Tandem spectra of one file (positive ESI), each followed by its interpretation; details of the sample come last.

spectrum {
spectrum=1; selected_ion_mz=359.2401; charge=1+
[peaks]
86.0970[100%] [C5H12N+]
84.0814[66%] [C5H10N+]
72.0815[44%] [C4H10N+]
175.1193[43%] [C6H15N4O2+ loss of C9H16N2O2]
129.1022[40%] [C6H13N2O+]
70.0659[38%] [C4H8N+]
185.1648[33%] [C10H21N2O+ loss of C5H10N4O3]
147.1130[25%] [C6H15N2O2+]
130.0865[21%] [C6H12NO2+]
157.1335[18%] [C8H17N2O+]
158.0928[10%] [C6H12N3O2+]
116.0708[9%] [C5H10NO2+]
60.0565[8%]
110.0718[8%] [C5H8N3+]
213.1593[7%] [C11H21N2O2+ loss of C4H10N4O2]
84.0450[7%] [C4H6NO+]
110.0598[6%] [C6H8NO+]
245.1096[6%]
}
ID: [M+H]+ of C15H30N6O4; a weak lead is alanylleucylarginine, CC(C)CC(NC(=O)C(C)N)C(=O)NC(CCCN=C(N)N)C(=O)O or something close to it. Class: Polypeptides. Observed at 0.7 min.
Candidates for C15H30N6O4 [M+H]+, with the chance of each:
leucylalanylarginine, CC(C)CC(N)C(=O)NC(C)C(=O)NC(CCCN=C(N)N)C(=O)O: 6%
alanylleucylarginine, CC(C)CC(NC(=O)C(C)N)C(=O)NC(CCCN=C(N)N)C(=O)O: 5%
not listed: 89%

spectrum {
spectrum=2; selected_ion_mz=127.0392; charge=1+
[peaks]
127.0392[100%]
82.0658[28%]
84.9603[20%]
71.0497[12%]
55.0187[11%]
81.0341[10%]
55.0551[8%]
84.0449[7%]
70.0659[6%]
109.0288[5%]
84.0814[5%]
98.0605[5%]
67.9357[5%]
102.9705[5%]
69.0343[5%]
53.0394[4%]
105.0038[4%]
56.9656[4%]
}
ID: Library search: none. No confident formula. Losses from the precursor: H2O to 109.0288, CH2O2 to 81.0341, C2H2O3 to 53.0394. Small ions: 109.0288 C6H5O2+, 81.0341 C5H5O+, 71.0497 C4H7O+, 69.0343 C4H5O+, 55.0551 C4H7+, 55.0187 C3H3O+, 53.0394 C4H5+. Observed at 0.7 min.

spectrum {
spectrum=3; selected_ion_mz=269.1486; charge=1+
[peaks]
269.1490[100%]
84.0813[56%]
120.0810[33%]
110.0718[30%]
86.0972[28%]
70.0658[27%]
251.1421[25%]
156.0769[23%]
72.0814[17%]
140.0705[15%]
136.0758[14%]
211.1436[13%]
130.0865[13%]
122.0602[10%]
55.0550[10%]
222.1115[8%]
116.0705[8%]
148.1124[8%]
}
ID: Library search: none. No confident formula. Small ions: 148.1124 C10H14N+, 130.0865 C6H12NO2+, 122.0602 C7H8NO+, 120.0810 C8H10N+, 116.0705 C5H10NO2+, 86.0972 C5H12N+, 84.0813 C5H10N+, 72.0814 C4H10N+, 70.0658 C4H8N+, 55.0550 C4H7+. Possible markers: 120.0810 (phenylalanine immonium), 86.0972 (leucine or isoleucine immonium), 84.0813 (lysine or pipecolate immonium). Observed at 0.7 min.

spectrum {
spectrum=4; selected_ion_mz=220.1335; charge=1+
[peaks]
220.1335[100%] [C13H18NO2+ precursor]
149.0598[95%] [C9H9O2+ loss of C4H9N]
175.1230[60%]
158.0964[44%] [C11H12N+ loss of C2H6O2]
72.0814[39%] [C4H10N+ loss of C9H8O2]
121.0651[34%] [C8H9O+ loss of C5H9NO]
94.0657[18%] [C6H8N+ loss of C7H10O2]
176.1266[18%]
84.0813[13%] [C5H10N+ loss of C8H8O2]
120.0812[12%] [C8H10N+ loss of C5H8O2]
107.0496[12%] [C7H7O+ loss of C6H11NO]
173.1074[12%]
86.0971[12%] [C5H12N+ loss of C8H6O2]
159.0998[10%]
84.9602[10%]
90.0554[9%] [C3H8NO2+ loss of C10H10]
146.0966[9%] [C10H12N+ loss of C3H6O2]
60.0452[8%] [C2H6NO+ loss of C11H12O]
}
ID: Ion formula probably C13H18NO2+. Observed at 0.7 min.

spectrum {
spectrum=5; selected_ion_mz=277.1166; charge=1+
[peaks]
277.1166[100%] [C12H18N2NaO4+ precursor]
84.0814[51%] [C5H10N+ loss of C7H8NNaO4]
232.0944[48%] [C11H15NNaO3+ loss of CH3NO]
86.0970[32%] [C5H12N+ loss of C7H6NNaO4]
70.0658[19%] [C4H8N+]
129.1024[16%] [C6H13N2O+ loss of C6H5NaO3]
259.1071[14%]
72.0815[12%] [C4H10N+]
130.0865[11%] [C6H12NO2+ loss of C6H6NNaO2]
120.0811[11%] [C8H10N+ loss of C4H8NNaO4]
110.0715[10%]
104.0533[9%]
231.1124[8%]
84.0448[8%] [C4H6NO+ loss of C8H12NNaO3]
60.0452[8%] [C2H6NO+]
116.0711[7%] [C5H10NO2+ loss of C7H8NNaO2]
136.0760[7%] [C8H10NO+ loss of C4H8NNaO3]
56.0502[6%] [C3H6N+]
}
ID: C12H18N2NaO4+; most likely C12H18N2O4 as [M+Na]+. No structure assigned. Class: Carboxylic acids and derivatives. This scan alone may not settle the call. Observed at 0.7 min.

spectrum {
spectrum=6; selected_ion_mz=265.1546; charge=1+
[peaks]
265.1545[100%] [C14H21N2O3+ precursor]
165.1022[28%] [C9H13N2O+ loss of C5H8O2]
84.0813[24%] [C5H10N+ loss of C9H11NO3]
86.0969[15%] [C5H12N+ loss of C9H9NO3]
70.0659[12%] [C4H8N+ loss of C10H13NO3]
120.0809[9%] [C8H10N+ loss of C6H11NO3]
72.0814[7%] [C4H10N+ loss of C10H11NO3]
116.0709[6%] [C5H10NO2+ loss of C9H11NO]
110.0716[6%]
129.1020[5%] [C6H13N2O+ loss of C8H8O2]
70.0294[5%] [C3H4NO+ loss of C11H17NO2]
55.0551[5%] [C4H7+]
130.0862[5%] [C6H12NO2+ loss of C8H9NO]
101.0601[4%] [C5H9O2+ loss of C9H12N2O]
84.0452[4%] [C4H6NO+ loss of C10H15NO2]
104.0531[4%]
136.0759[4%] [C8H10NO+ loss of C6H11NO2]
122.0713[3%]
}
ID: C14H21N2O3+; most likely C14H20N2O3 as [M+H]+. No structure assigned. Observed at 0.7 min.

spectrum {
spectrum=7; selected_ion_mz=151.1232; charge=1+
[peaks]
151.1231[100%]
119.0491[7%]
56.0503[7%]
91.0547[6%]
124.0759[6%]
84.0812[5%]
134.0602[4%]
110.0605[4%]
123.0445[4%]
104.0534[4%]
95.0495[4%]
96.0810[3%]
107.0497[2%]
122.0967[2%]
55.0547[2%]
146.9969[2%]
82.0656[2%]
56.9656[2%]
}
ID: Ion formula probably C9H15N2+. This scan alone may not settle the call. Observed at 0.7 min.

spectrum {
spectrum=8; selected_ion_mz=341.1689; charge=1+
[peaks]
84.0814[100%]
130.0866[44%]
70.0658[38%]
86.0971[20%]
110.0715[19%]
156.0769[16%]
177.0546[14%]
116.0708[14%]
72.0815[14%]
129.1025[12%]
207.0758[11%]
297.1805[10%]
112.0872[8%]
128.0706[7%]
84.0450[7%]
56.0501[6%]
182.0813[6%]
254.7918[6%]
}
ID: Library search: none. No confident formula. Losses from the precursor: CO2 to 297.1805. Small ions: 156.0769 C6H10N3O2+, 130.0866 C6H12NO2+, 129.1025 C6H13N2O+, 116.0708 C5H10NO2+, 112.0872 C5H10N3+, 110.0715 C5H8N3+, 86.0971 C5H12N+, 84.0814 C5H10N+, 84.0450 C4H6NO+, 72.0815 C4H10N+, 70.0658 C4H8N+, 56.0501 C3H6N+. Possible markers: 110.0715 (histidine immonium), 86.0971 (leucine or isoleucine immonium), 84.0814 (lysine or pipecolate immonium). Observed at 0.7 min.

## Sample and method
Species: Rattus norvegicus
Acquired on: Q Exactive
Time: time point 1
Latitude and longitude as deposited: 42.06 N, 87.67 W
Strain: Sprague Dawley
Treatment: prebiotic diet (GOS and polydextrose)
Extract: methanol-water methanol-water (1:1)
Material: feces
Method: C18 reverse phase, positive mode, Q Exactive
Title: ONR Primary - Stool and Plasma
MassIVE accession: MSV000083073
